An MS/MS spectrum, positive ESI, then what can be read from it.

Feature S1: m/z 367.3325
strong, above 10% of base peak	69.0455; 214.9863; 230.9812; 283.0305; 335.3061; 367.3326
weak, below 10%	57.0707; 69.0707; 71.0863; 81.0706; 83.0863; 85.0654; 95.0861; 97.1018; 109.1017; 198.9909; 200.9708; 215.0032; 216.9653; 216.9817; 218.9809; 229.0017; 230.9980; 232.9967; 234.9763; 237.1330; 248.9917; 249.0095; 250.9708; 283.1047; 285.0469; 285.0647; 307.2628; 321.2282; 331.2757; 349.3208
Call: C22H43N2O2+; most likely C22H42N2O2 as [M+H]+. No structure assigned. Eluted at 16.5 min.
Peak assignments: 367.3326 = precursor | 335.3061 = C21H39N2O+ | 97.1018 = C7H13+ | 95.0861 = C7H11+ | 83.0863 = C6H11+ | 69.0707 = C5H9+ | 69.0455 = C3H5N2+ | 57.0707 = C4H9+

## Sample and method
MS platform: Q Exactive
Run type: blank
Study: Tiny Earth JGI strains Batch 1
